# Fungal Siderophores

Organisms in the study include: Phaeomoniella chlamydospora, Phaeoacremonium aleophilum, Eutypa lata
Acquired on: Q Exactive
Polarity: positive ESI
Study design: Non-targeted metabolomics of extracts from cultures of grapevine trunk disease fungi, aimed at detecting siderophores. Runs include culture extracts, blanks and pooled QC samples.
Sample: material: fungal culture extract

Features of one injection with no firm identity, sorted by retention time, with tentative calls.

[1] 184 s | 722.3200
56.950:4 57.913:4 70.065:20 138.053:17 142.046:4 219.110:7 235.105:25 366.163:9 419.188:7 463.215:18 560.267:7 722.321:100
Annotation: Precursor loses C6H10O5 to 560.267. By mass alone: 70.065 C4H8N+. Commonly read as 70.065 (proline immonium), though other structures fit.

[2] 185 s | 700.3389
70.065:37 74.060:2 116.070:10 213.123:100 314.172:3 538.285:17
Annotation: By mass alone: 116.070 C5H10NO2+, 70.065 C4H8N+. Commonly read as 70.065 (proline immonium), though other structures fit.

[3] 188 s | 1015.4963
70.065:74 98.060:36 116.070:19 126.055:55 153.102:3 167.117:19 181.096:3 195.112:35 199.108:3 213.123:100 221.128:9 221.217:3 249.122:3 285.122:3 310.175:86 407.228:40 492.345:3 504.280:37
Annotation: By mass alone: 167.117 C9H15N2O+, 126.055 C6H8NO2+, 116.070 C5H10NO2+, 98.060 C5H8NO+, 70.065 C4H8N+. Commonly read as 70.065 (proline immonium), though other structures fit.

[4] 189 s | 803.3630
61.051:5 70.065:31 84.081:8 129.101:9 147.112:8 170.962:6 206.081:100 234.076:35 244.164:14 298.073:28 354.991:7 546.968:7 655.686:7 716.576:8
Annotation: By mass alone: 129.101 C6H13N2O+, 84.081 C5H10N+, 70.065 C4H8N+. Commonly read as 70.065 (proline immonium), though other structures fit.

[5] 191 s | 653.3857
66.924:5 70.065:100[C4H8N+] 72.081:6[C4H10N+] 76.029:4 86.097:6[C5H12N+] 136.135:5 169.132:31[C9H17N2O+] 185.165:8[C10H21N2O+] 197.127:25[C10H17N2O2+] 213.159:20[C11H21N2O2+] 245.113:88[C10H17N2O5+] 258.216:4[C13H28N3O2+] 266.886:4 310.212:16[C16H28N3O3+] 409.279:10 441.234:9[C20H33N4O7+] 548.895:5 653.388:19[C31H53N6O9+ (precursor)]
Annotation: [M+H]+ of C31H52N6O9; a weak lead is CC(C)CC(NC(=O)C(N)C(C)C)C(=O)N1CCCC1C(=O)NC(C(=O)N1CCCC1C(=O)NC(CCC(=O)O)C(=O)O)C(C)C or something close to it.
Candidates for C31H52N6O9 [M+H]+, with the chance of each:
- 0.54 CC(C)CC(NC(=O)C(N)C(C)C)C(=O)N1CCCC1C(=O)NC(C(=O)N1CCCC1C(=O)NC(CCC(=O)O)C(=O)O)C(C)C
- 0.03 CC(C)CC(N)C(=O)NC(C(=O)N1CCCC1C(=O)NC(C(=O)N1CCCC1C(=O)NC(CCC(=O)O)C(=O)O)C(C)C)C(C)C (in silico)
- 0.43 other

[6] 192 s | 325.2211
59.049:75[C3H7O+] 85.065:39[C5H9O+] 89.060:91[C4H9O2+] 103.075:51[C5H11O2+] 133.086:13[C6H13O3+] 135.080:8[C9H11O+] 139.039:11[C7H7O3+] 147.101:44[C7H15O3+] 167.071:12 179.070:45 195.065:8 197.115:9 221.115:8 223.097:52 267.120:13 289.143:34 307.152:100 307.184:9
Annotation: C15H33O7+; most likely C15H32O7 as [M+H]+. No structure assigned. Likely class: Organooxygen compounds. This scan alone may not settle the call.
Candidates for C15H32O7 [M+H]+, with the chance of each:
- 0.06 OCCCOCCCOCCCOCCOCCOCCO (in silico)
- 0.04 CCOCCOCCOCCOCCOCCOCCOC
- 0.03 COCCOCCCOCCOCCOCCOCCOC (in silico)
- 0.87 other

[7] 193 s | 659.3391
70.065:100[C4H8N+] 72.081:5[C4H10N+] 120.081:6[C8H10N+] 141.102:3 143.118:3 148.060:3 169.097:3 171.112:5[C8H15N2O2+] 217.133:29[C13H17N2O+] 245.112:99[C10H17N2O5+] 268.165:6[C13H22N3O3+] 273.159:2 415.234:4 489.235:11 659.339:16[C32H47N6O9+ (precursor)]
Annotation: [M+H]+ of C32H46N6O9; probably CC(NC(=O)C(N)C(C)C)C(=O)N1CCCC1C(=O)NC(Cc1ccccc1)C(=O)N1CCCC1C(=O)NC(CCC(=O)O)C(=O)O or a near isomer. Likely class: Carboxylic acids and derivatives.
Candidates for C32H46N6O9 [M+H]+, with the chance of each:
- 0.74 CC(NC(=O)C(N)C(C)C)C(=O)N1CCCC1C(=O)NC(Cc1ccccc1)C(=O)N1CCCC1C(=O)NC(CCC(=O)O)C(=O)O
- 0.26 other

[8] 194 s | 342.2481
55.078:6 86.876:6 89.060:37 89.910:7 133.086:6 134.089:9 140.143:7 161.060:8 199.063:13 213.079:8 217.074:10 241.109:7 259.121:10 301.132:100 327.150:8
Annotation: Best ion formula, uncertain: C15H36NO7+. Another ion of the same compound would help confirm this.

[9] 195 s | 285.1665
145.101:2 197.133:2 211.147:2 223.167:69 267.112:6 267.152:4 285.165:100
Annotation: Ranked ion formulas (unconfirmed): C13H26NaO5+, score 0.15.

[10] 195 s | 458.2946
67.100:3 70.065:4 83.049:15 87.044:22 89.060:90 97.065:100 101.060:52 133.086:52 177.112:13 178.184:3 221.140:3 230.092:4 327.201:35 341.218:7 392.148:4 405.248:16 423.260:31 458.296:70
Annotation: Ranked ion formulas (unconfirmed): C20H44NO10+, score 0.87. Assuming C20H44NO10+: fragment formulas: 405.248 C20H37O8+, 327.201 C14H31O8+, 177.112 C8H17O4+, 133.086 C6H13O3+, 101.060 C5H9O2+, 97.065 C6H9O+, 89.060 C4H9O2+, 87.044 C4H7O2+, 83.049 C5H7O+.

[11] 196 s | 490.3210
59.049:3 87.044:10[C4H7O2+] 89.060:100[C4H9O2+] 131.070:3 133.086:61[C6H13O3+] 177.112:15[C8H17O4+] 239.148:2 283.174:2 473.294:35[C21H45O11+ (loss of NH3)] 490.321:45[C21H48NO11+ (precursor)]
Annotation: Likely COCCOCCOCCOCCOCCOCCOCCOCCOCCOCCO (C21H44O11, [M+NH4]+). Likely class: Organooxygen compounds.
Candidates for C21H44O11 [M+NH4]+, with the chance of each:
- 0.72 COCCOCCOCCOCCOCCOCCOCCOCCOCCOCCO
- 0.28 other

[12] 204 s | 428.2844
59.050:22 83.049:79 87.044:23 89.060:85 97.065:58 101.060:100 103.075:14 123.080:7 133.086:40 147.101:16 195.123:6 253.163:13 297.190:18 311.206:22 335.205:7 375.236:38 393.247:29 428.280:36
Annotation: Precursor loses H2O + NH3 to 393.247. Ranked ion formulas (unconfirmed): C19H42NO9+, score 0.72. Assuming C19H42NO9+: fragment formulas: 393.247 C19H37O8+, 375.236 C19H35O7+, 335.205 C16H31O7+, 311.206 C14H31O7+, 297.190 C13H29O7+, 195.123 C8H19O5+, 147.101 C7H15O3+, 133.086 C6H13O3+, 123.080 C8H11O+, 103.075 C5H11O2+, 101.060 C5H9O2+, 97.065 C6H9O+, 89.060 C4H9O2+, 87.044 C4H7O2+, 83.049 C5H7O+, 59.050 C3H7O+.

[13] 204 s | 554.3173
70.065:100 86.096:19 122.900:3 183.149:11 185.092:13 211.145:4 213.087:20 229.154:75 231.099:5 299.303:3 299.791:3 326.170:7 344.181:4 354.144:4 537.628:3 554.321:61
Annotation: By mass alone: 86.096 C5H12N+, 70.065 C4H8N+. Commonly read as 86.096 (leucine or isoleucine immonium), 70.065 (proline immonium), though other structures fit.

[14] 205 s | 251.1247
85.065:2[C5H9O+] 107.085:1 123.080:1 145.101:2[C11H13+] 147.117:1 163.112:2[C11H15O+ (loss of CH5NaO3)] 173.132:2 175.111:1 187.148:1 191.107:2[C12H15O2+ (loss of H5NaO2)] 191.142:2 205.158:2 209.132:2 215.143:2 228.099:1 233.114:43[C12H18NaO3+ (loss of H2O)] 233.151:9 251.125:100[C12H20NaO4+ (precursor)]
Annotation: C12H20NaO4+; most likely C12H20O4 as [M+Na]+. No structure assigned.

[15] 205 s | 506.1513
70.065:20[C4H8N+] 73.028:4[C3H5O2+] 95.860:3 129.102:4[C6H13N2O+] 159.091:16[C10H11N2+] 162.037:5[C9H8NS+] 166.097:6[C8H12N3O+] 188.070:12[C11H10NO2+] 198.069:20[C8H12N3OS+] 271.135:3 320.072:5[C11H18N3O4S2+] 353.158:5 385.132:31[C19H21N4O3S+] 506.151:100[C22H28N5O5S2+ (precursor)]
Annotation: C22H28N5O5S2+; most likely C22H27N5O5S2 as [M+H]+. No structure assigned. Likely class: Carboxylic acids and derivatives.

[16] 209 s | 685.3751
70.065:42[C4H8N+] 72.081:3 86.096:87[C5H12N+] 102.055:2 185.164:12[C10H21N2O+] 197.128:3 213.160:2 215.139:44[C10H19N2O3+] 231.097:70[C9H15N2O5+] 243.133:100[C11H19N2O4+] 330.164:2 342.201:2 356.217:35[C17H30N3O5+] 427.290:3 455.285:29 685.377:20[C31H53N6O11+ (precursor)]
Annotation: C31H53N6O11+; most likely C31H52N6O11 as [M+H]+. No structure assigned. Likely class: Carboxylic acids and derivatives.

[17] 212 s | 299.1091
105.070:1 119.085:1 127.036:2[C4H8NaO3+] 139.039:2[C7H7O3+] 159.080:1[C11H11O+] 177.090:2[C11H13O2+] 195.062:14[C8H12NaO4+] 213.073:23[C8H14NaO5+ (loss of C4H6O2)] 281.189:1 299.110:100[C12H20NaO7+ (precursor)]
Annotation: Likely 3R-[3R-(3R-Hydroxybutyryloxy)-butyryloxy)buteric acid, CC(O)CC(=O)OC(C)CC(=O)OC(C)CC(=O)O (C12H20O7, [M+Na]+).
Candidates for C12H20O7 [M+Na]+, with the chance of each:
- 0.70 3R-[3R-(3R-Hydroxybutyryloxy)-butyryloxy)buteric acid, CC(O)CC(=O)OC(C)CC(=O)OC(C)CC(=O)O
- 0.30 other

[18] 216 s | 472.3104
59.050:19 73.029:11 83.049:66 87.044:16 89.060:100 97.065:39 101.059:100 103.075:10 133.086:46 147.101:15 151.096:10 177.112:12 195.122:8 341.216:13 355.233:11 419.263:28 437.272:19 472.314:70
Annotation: Ranked ion formulas (unconfirmed): C21H46NO10+, score 0.78. Top candidate: [M+NH4]+ of C21H42O10. Assuming C21H46NO10+: main product ions: 437.272 C21H41O9+, 419.263 C21H39O8+, 341.216 C15H33O8+, 195.122 C8H19O5+, 177.112 C8H17O4+, 151.096 C6H15O4+, 147.101 C7H15O3+, 133.086 C6H13O3+, 103.075 C5H11O2+, 101.059 C5H9O2+, 97.065 C6H9O+, 89.060 C4H9O2+, 87.044 C4H7O2+, 83.049 C5H7O+, 73.029 C3H5O2+, 59.050 C3H7O+.

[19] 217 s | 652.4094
70.065:10 87.044:16[C4H7O2+] 89.060:100[C4H9O2+] 131.070:3 133.086:51[C6H13O3+] 177.112:10[C8H17O4+] 635.383:8[C28H59O15+ (loss of NH3)] 652.409:25[C28H62NO15+ (precursor)]
Annotation: Best ion formula, uncertain: C28H62NO15+. Likely class: Organooxygen compounds.

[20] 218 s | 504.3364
59.049:9[C3H7O+] 87.044:9[C4H7O2+] 89.060:100[C4H9O2+] 101.060:2 103.075:6[C5H11O2+] 131.070:3 133.086:56[C6H13O3+] 147.101:7[C7H15O3+] 177.112:12[C8H17O4+] 191.127:4 487.310:29[C22H47O11+ (loss of NH3)] 504.337:44[C22H50NO11+ (precursor)]
Annotation: C22H50NO11+; most likely C22H46O11 as [M+NH4]+. No structure assigned. Likely class: Organooxygen compounds.
Candidates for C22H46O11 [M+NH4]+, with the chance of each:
- 0.56 CCOCCOCCOCCOCCOCCOCCOCCOCCOCCOCCO
- 0.03 OCCOCCOCCOCCOCCCCOCCOCCOCCOCCOCCO
- 0.41 other

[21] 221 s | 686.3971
53.078:3 70.065:100[C4H8N+] 86.096:5[C5H12N+] 112.087:29[C5H10N3+] 116.858:4 127.087:17[C6H11N2O+] 128.118:3 140.082:4 154.098:5[C7H12N3O+] 155.082:16[C7H11N2O2+] 157.108:7[C6H13N4O+] 169.108:46[C7H13N4O+] 197.103:20[C8H13N4O2+] 229.155:27[C11H21N2O3+] 469.918:3 472.775:4 686.397:70[C33H52N9O7+ (precursor)]
Annotation: [M+H]+ of C33H51N9O7; a weak lead is CCC(C)C(NC(=O)C1CCCN1C(=O)C(Cc1ccccc1)NC(=O)C1CCCN1C(=O)CNC(=O)C(N)CCCNC(=N)N)C(=O)O or something close to it. Likely class: Polypeptides.
Candidates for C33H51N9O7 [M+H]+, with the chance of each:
- 0.59 CCC(C)C(NC(=O)C1CCCN1C(=O)C(Cc1ccccc1)NC(=O)C1CCCN1C(=O)CNC(=O)C(N)CCCNC(=N)N)C(=O)O
- 0.41 other

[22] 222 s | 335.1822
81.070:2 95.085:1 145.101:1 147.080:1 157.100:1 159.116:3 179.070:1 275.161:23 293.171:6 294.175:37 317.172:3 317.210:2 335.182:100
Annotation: C17H28NaO5+; most likely C17H28O5 as [M+Na]+. No structure assigned.

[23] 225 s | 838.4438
54.938:4 70.065:100[C4H8N+] 86.096:8[C5H12N+] 120.080:7[C8H10N+] 155.081:62[C7H11N2O2+] 183.149:52[C10H19N2O+] 211.143:7[C11H19N2O2+] 217.133:20[C13H17N2O+] 230.113:30 240.172:7 252.134:9[C12H18N3O3+] 314.115:6 325.002:7 337.224:32[C19H31NO4+•] 365.217:22 421.321:6[C28H41N2O+]
Annotation: [M+H]+ of C41H59N9O10; a weak lead is CCC(C)C(NC(=O)C1CCCN1C(=O)CNC(=O)C1CCCN1C(=O)C(Cc1ccccc1)NC(=O)C1CCCN1)C(=O)N1CCCC1C(=O)NC(CC(N)=O)C(=O)O or something close to it. Likely class: Peptidomimetics.
Candidates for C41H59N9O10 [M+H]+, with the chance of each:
- 0.42 CCC(C)C(NC(=O)C1CCCN1C(=O)CNC(=O)C1CCCN1C(=O)C(Cc1ccccc1)NC(=O)C1CCCN1)C(=O)N1CCCC1C(=O)NC(CC(N)=O)C(=O)O
- 0.03 CC(C)CC(NC(=O)C1CCCN1C(=O)CNC(=O)C1CCCN1C(=O)C(Cc1ccccc1)NC(=O)C1CCCN1)C(=O)N1CCCC1C(=O)NC(CC(N)=O)C(=O)O (in silico)
- 0.55 other

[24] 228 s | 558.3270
70.065:49[C4H8N+] 72.081:6[C4H10N+] 98.060:3 126.055:6[C6H8NO2+] 166.086:2 171.149:4[C9H19N2O+] 195.113:3 199.144:3 263.138:40[C14H19N2O3+] 360.191:100[C19H26N3O4+] 558.329:13[C29H44N5O6+ (precursor)]
Annotation: [M+H]+ of C29H43N5O6; probably CC(C)C(N)C(=O)NC(C(=O)N1CCCC1C(=O)N1CCCC1C(=O)NC(Cc1ccccc1)C(=O)O)C(C)C or a near isomer. Likely class: Polypeptides.
Candidates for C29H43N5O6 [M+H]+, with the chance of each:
- 0.78 CC(C)C(N)C(=O)NC(C(=O)N1CCCC1C(=O)N1CCCC1C(=O)NC(Cc1ccccc1)C(=O)O)C(C)C
- 0.22 other

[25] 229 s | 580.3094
70.065:4[C4H8N+] 85.949:1 99.010:2 107.059:1 117.846:2 129.102:2[C6H13N2O+] 138.053:3[C5H9NNaO2+] 235.104:2[C10H16N2NaO3+] 239.136:3[C10H20N2NaO3+] 331.883:2 336.186:12[C12H26N5O6+] 433.242:20[C20H34N4NaO5+] 547.705:2 580.309:100[C29H43N5NaO6+ (precursor)]
Annotation: [M+Na]+ of C29H43N5O6; probably CC(C)C(N)C(=O)NC(C(=O)N1CCCC1C(=O)N1CCCC1C(=O)NC(Cc1ccccc1)C(=O)O)C(C)C or a near isomer. Likely class: Polypeptides.
Candidates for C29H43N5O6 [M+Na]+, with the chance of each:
- 0.75 CC(C)C(N)C(=O)NC(C(=O)N1CCCC1C(=O)N1CCCC1C(=O)NC(Cc1ccccc1)C(=O)O)C(C)C
- 0.25 other
